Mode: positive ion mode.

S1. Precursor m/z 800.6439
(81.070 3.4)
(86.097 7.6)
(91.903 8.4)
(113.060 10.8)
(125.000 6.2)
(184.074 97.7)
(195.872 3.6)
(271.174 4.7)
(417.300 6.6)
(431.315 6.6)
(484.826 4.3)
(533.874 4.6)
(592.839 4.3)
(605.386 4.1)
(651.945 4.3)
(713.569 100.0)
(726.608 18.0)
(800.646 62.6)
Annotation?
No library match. No confident formula. Fragments with one fitting formula: 113.060 C6H9O2+, 86.097 C5H12N+. Retention time: 10.4 min.

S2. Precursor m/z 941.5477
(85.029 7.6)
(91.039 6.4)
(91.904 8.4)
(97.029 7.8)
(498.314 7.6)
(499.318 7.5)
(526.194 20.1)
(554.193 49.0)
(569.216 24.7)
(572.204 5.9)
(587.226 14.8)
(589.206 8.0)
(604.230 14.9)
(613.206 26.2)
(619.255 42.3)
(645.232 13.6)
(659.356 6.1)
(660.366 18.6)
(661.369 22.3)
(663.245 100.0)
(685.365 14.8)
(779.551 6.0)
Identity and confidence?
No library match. No confident formula. Fragments with one fitting formula: 97.029 C5H5O2+, 91.039 C3H7O3+, 85.029 C4H5O2+. Retention time: 10.4 min.

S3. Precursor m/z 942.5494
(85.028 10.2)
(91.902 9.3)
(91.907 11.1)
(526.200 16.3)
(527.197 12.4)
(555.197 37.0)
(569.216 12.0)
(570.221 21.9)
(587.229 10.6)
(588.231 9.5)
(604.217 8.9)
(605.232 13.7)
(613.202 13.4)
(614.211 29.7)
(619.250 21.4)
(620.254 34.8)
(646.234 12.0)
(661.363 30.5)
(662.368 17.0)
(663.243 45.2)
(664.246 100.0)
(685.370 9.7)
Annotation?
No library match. No confident formula. Fragments with one fitting formula: 85.028 C4H5O2+. Retention time: 10.4 min.

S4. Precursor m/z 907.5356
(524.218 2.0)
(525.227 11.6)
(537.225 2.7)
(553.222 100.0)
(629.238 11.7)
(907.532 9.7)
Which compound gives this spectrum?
Tentative composition C55H72N4NaO6+. Confidence 0.63. Retention time: 10.5 min.
Structure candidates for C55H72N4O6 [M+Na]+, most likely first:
  Pheophytin-b, C=Cc1c(C)c2cc3nc(c4c5[nH]c(cc6nc(cc1[nH]2)C(C=O)=C6CC)c(C)c5C(=O)C4C(=O)OC)C(CCC(=O)OCC=C(C)CCCC(C)CCCC(C)CCCC(C)C)C3C (0.30)
  other (0.70)

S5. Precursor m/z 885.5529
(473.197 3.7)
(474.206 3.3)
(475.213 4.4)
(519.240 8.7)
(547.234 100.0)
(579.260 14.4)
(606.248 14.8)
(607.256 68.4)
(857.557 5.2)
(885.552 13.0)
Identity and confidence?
Tentatively Pheophytin-b, C=Cc1c(C)c2cc3nc(c4c5[nH]c(cc6nc(cc1[nH]2)C(C=O)=C6CC)c(C)c5C(=O)C4C(=O)OC)C(CCC(=O)OCC=C(C)CCCC(C)CCCC(C)CCCC(C)C)C3C or a related isomer (C55H72N4O6, [M+H]+). Confidence 0.51. Retention time: 10.6 min.
Structure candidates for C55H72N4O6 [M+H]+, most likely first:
  Pheophytin-b, C=Cc1c(C)c2cc3nc(c4c5[nH]c(cc6nc(cc1[nH]2)C(C=O)=C6CC)c(C)c5C(=O)C4C(=O)OC)C(CCC(=O)OCC=C(C)CCCC(C)CCCC(C)CCCC(C)C)C3C (0.39)
  other (0.61)
Peak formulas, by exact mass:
  885.552 C55H73N4O6+ precursor
  857.557 C54H73N4O5+ (loss of CO)
  607.256 C35H35N4O6+
  606.248 C35H34N4O6+•
  579.260 C34H35N4O5+
  547.234 C33H31N4O4+
  519.240 C32H31N4O3+

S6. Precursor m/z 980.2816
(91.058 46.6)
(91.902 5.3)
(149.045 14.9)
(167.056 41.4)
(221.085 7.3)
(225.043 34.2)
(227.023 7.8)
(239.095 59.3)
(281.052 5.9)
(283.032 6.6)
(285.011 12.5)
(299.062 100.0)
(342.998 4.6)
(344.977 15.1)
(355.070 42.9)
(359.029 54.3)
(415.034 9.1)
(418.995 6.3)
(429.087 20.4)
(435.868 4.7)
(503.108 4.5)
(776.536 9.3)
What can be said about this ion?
Likely siloxane background ion. Confidence 0.95. Retention time: 10.7 min.

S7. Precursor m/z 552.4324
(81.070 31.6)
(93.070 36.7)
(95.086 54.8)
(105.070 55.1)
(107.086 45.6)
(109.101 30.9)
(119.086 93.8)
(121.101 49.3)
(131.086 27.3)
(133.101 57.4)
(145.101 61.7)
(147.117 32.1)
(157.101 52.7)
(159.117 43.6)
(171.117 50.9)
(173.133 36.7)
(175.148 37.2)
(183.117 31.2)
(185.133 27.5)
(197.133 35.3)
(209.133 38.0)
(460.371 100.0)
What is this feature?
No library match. Candidate ion formulas, none certain: C38H54N3+, score 0.10. Fragments with one fitting formula: 173.133 C13H17+, 171.117 C13H15+, 159.117 C12H15+, 157.101 C12H13+, 147.117 C11H15+, 145.101 C11H13+, 133.101 C10H13+, 131.086 C10H11+, 121.101 C9H13+, 119.086 C9H11+, 109.101 C8H13+, 107.086 C8H11+, 105.070 C8H9+, 95.086 C7H11+, 93.070 C7H9+, 81.070 C6H9+. Retention time: 11.2 min.

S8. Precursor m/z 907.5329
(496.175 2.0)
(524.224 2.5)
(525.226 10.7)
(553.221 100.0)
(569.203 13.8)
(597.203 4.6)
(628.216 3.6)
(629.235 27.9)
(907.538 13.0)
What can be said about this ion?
Tentative composition C55H72N4NaO6+. Confidence 0.63. Retention time: 11.2 min.
Structure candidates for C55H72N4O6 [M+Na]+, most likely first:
  Pheophytin-b, C=Cc1c(C)c2cc3nc(c4c5[nH]c(cc6nc(cc1[nH]2)C(C=O)=C6CC)c(C)c5C(=O)C4C(=O)OC)C(CCC(=O)OCC=C(C)CCCC(C)CCCC(C)CCCC(C)C)C3C (0.30)
  other (0.70)
Peak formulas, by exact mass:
  907.538 C55H72N4NaO6+ precursor
  597.203 C35H30N2NaO6+
  569.203 C34H30N2NaO5+

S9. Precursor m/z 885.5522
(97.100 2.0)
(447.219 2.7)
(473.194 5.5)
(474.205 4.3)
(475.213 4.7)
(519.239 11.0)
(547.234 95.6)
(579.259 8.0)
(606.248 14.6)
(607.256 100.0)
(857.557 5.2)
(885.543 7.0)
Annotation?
Ion C55H73N4O6+, likely [M+H]+ of C55H72N4O6; structure open. Confidence 0.84. Retention time: 11.3 min.
Structure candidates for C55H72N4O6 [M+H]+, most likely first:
  Pheophytin-b, C=Cc1c(C)c2cc3nc(c4c5[nH]c(cc6nc(cc1[nH]2)C(C=O)=C6CC)c(C)c5C(=O)C4C(=O)OC)C(CCC(=O)OCC=C(C)CCCC(C)CCCC(C)CCCC(C)C)C3C (0.57)
  other (0.43)
Peak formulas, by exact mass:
  857.557 C54H73N4O5+ (loss of CO)
  607.256 C35H35N4O6+
  606.248 C35H34N4O6+•
  579.259 C34H35N4O5+
  547.234 C33H31N4O4+
  519.239 C32H31N4O3+

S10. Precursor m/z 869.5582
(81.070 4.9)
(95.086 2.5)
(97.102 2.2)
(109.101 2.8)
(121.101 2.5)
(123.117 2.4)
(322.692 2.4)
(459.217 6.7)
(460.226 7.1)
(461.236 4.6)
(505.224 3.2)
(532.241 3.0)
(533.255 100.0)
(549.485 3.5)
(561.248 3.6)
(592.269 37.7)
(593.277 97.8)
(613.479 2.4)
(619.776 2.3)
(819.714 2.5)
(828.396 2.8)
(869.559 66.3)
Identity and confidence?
Tentative composition C55H73N4O5+. Confidence 0.51. Retention time: 11.4 min.
Structure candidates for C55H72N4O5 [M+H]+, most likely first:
  C=Cc1c(C)c2cc3nc(c4c5[nH]c(cc6nc(cc1[nH]2)C(C)=C6CC)c(C)c5C(=O)C4C(=O)OC)C(CCC(=O)OCC=C(C)CCC=C(C)CCCC(C)CCCC(C)C)C3C (in silico) (0.13)
  other (0.87)
Peak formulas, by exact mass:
  869.559 C55H73N4O5+ precursor
  593.277 C35H37N4O5+
  592.269 C35H36N4O5+•
  533.255 C33H33N4O3+
  81.070 C6H9+

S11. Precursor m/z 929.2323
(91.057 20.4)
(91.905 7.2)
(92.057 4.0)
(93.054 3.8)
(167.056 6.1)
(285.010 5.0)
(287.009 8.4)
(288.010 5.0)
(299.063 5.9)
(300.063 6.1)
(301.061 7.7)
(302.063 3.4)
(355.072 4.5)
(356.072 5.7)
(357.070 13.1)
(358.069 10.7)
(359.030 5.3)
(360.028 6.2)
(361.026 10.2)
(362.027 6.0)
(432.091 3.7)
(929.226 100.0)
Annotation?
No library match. No confident formula. Fragments with one fitting formula: 93.054 C3H9O3+. Retention time: 11.4 min.

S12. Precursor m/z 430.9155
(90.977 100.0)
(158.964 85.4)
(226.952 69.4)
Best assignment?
Reads as salt cluster ion (C6H6O12Na7+). Confidence 0.84. Retention time: 11.5 min.

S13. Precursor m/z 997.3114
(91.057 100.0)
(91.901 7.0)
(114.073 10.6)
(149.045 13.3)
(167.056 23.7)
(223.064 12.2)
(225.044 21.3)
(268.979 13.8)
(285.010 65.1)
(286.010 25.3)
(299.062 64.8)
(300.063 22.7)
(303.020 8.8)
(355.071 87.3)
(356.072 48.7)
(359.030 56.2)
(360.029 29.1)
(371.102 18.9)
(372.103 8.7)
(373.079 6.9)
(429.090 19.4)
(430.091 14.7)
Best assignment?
Likely siloxane background ion. Confidence 0.95. Retention time: 11.6 min.

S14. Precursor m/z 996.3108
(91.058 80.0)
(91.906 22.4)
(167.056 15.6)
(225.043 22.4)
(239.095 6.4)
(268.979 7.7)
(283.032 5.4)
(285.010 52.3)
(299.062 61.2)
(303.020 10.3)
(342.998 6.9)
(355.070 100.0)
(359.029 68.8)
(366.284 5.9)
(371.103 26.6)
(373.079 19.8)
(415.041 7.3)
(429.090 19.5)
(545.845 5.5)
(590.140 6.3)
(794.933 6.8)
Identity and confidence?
Likely siloxane background ion. Confidence 0.95. Retention time: 11.7 min.

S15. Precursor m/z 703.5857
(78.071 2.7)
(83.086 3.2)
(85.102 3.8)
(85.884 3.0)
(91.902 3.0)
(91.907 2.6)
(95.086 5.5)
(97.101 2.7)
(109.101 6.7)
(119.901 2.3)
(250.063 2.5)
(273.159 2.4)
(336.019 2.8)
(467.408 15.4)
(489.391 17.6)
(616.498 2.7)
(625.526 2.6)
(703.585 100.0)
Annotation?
Ion C42H80NaO6+, likely [M+Na]+ of C42H80O6; structure open. Confidence 0.75. Retention time: 11.8 min.
Peak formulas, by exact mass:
  703.585 C42H80NaO6+ precursor
  489.391 C29H54NaO4+
  109.101 C8H13+
  97.101 C7H13+
  95.086 C7H11+
  85.102 C6H13+
  83.086 C6H11+

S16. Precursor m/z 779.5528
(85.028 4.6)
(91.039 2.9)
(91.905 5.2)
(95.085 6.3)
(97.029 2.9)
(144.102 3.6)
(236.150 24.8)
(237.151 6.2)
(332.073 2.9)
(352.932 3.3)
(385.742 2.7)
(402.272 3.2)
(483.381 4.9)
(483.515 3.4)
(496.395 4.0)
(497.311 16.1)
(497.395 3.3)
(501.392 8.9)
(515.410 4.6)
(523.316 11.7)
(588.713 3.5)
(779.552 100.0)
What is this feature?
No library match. No confident formula. Fragments with one fitting formula: 97.029 C5H5O2+, 95.085 C7H11+, 91.039 C3H7O3+, 85.028 C4H5O2+. Retention time: 12.0 min.

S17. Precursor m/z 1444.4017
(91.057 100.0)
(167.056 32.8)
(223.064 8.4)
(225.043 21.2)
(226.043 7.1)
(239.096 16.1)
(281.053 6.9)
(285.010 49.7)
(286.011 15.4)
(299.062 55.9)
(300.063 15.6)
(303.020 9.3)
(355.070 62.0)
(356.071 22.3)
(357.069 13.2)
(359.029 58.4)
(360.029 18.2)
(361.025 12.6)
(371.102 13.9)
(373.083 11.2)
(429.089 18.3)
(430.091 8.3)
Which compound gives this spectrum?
Likely siloxane background ion. Confidence 0.95. Retention time: 12.0 min.

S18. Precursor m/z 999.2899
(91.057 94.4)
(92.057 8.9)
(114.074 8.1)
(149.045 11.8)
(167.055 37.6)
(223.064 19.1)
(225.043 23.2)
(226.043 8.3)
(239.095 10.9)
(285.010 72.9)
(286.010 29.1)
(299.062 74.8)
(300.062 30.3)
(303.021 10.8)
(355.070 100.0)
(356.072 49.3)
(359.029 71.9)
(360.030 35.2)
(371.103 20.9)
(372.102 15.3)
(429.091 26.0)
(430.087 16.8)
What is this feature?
Likely siloxane background ion. Confidence 0.95. Retention time: 12.2 min.

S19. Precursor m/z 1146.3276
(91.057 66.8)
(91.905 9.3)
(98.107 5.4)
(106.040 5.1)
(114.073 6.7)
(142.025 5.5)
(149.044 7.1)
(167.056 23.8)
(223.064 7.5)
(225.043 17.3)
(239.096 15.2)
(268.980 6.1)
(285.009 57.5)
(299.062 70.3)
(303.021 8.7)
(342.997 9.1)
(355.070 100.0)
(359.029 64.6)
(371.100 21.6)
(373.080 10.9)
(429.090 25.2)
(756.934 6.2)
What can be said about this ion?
Likely siloxane background ion. Confidence 0.95. Retention time: 12.3 min.

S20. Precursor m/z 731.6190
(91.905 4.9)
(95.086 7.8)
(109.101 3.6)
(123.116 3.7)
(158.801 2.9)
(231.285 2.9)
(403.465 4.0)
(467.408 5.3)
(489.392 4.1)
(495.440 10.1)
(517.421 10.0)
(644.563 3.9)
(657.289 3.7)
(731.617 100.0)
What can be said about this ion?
Tentative composition C44H84NaO6+. Retention time: 12.4 min.
Peak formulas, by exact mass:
  731.617 C44H84NaO6+ precursor
  489.392 C29H54NaO4+
  123.116 C9H15+
  109.101 C8H13+
  95.086 C7H11+

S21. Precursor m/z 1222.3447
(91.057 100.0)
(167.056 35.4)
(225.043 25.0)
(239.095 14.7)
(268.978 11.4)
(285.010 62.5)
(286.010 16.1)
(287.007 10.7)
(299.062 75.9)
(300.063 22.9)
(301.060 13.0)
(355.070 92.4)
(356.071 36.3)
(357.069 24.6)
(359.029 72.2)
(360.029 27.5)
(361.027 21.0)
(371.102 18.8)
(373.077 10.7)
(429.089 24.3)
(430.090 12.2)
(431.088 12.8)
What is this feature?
Likely siloxane background ion. Confidence 0.95. Retention time: 12.5 min.

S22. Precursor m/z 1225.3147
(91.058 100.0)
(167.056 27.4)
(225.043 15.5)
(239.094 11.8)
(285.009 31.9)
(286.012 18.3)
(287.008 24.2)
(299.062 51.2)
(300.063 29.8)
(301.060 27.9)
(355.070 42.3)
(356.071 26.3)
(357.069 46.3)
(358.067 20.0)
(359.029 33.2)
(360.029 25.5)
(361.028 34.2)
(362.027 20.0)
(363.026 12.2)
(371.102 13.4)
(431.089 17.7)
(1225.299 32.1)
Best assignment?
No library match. No confident formula. Retention time: 12.6 min.

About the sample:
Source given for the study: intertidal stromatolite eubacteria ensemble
Mass spectrometer: Q Exactive
Preparation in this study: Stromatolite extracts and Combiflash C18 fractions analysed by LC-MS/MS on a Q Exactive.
Sample metadata: flag: 1; material: stromatolite; setting: intertidal pool
Project: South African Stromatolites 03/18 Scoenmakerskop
